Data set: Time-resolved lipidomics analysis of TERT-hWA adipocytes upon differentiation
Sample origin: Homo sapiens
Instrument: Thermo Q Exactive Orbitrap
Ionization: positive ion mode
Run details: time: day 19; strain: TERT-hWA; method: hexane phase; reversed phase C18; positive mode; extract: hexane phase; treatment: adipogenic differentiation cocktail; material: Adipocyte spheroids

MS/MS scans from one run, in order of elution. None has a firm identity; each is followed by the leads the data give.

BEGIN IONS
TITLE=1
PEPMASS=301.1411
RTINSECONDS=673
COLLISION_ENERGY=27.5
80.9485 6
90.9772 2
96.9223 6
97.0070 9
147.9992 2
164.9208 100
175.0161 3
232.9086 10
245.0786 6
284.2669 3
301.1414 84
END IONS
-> The ion is C16H22NaO4+. Another ion of the same compound would help confirm this. Some main peaks are unassigned, so the spectrum may be mixed.

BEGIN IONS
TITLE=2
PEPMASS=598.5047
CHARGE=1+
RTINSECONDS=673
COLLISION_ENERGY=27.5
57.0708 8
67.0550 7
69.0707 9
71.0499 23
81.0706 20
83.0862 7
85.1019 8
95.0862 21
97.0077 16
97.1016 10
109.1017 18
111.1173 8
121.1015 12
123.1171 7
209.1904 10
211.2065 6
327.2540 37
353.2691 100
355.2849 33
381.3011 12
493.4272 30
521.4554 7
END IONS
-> Best ion formula, uncertain: C35H68NO6+.
Assigned peaks: m/z 57.0708 C4H9+ | m/z 67.0550 C5H7+ | m/z 69.0707 C5H9+ | m/z 71.0499 C4H7O+ | m/z 81.0706 C6H9+ | m/z 83.0862 C6H11+ | m/z 85.1019 C6H13+ | m/z 95.0862 C7H11+ | m/z 97.1016 C7H13+ | m/z 109.1017 C8H13+ | m/z 111.1173 C8H15+ | m/z 121.1015 C9H13+ | m/z 123.1171 C9H15+ | m/z 209.1904 C14H25O+ | m/z 211.2065 C14H27O+ | m/z 327.2540 C19H35O4+ | m/z 353.2691 C21H37O4+ | m/z 355.2849 C21H39O4+ | m/z 381.3011 C23H41O4+ | m/z 493.4272 C31H57O4+

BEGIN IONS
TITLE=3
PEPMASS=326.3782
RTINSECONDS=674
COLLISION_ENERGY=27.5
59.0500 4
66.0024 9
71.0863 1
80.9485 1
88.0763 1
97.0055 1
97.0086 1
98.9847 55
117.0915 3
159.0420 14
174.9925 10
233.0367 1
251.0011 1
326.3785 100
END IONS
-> Best ion formula, uncertain: C22H48N+. This spectrum alone may not be enough to confirm it.

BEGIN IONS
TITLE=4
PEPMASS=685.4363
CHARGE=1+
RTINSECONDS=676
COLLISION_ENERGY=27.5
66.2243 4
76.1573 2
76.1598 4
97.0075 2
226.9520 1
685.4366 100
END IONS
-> The ion is C42H63NaO4P+. Another ion of the same compound would help confirm this.

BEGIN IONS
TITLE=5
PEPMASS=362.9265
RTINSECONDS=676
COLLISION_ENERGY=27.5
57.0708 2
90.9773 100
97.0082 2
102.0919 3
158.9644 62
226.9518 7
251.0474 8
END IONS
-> Reads as salt cluster ion (C5H5O10Na6+).

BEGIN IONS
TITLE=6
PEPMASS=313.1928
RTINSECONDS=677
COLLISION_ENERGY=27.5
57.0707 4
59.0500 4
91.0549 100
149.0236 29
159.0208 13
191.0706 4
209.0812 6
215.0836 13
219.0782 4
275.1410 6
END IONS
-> Small ions: 91.0549 C7H7+. Often a marker: 91.0549 (benzyl or tropylium); isomers are possible. Ranked ion formulas (unconfirmed): C17H30O3P+ 0.34. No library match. The spectrum may be mixed.

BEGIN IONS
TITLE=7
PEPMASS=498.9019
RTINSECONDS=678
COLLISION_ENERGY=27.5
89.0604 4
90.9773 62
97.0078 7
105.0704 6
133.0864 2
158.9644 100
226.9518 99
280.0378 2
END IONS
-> Reads as salt cluster ion (C7H3O10F6Na6+).

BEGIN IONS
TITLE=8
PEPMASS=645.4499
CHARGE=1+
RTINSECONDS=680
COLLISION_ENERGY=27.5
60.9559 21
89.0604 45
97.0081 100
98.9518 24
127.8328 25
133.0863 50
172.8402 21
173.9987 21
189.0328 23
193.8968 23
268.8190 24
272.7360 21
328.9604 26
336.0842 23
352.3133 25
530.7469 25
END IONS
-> The ion is C37H66KO6+. Another ion of the same compound would help confirm this. Some main peaks are unassigned, so the spectrum may be mixed.
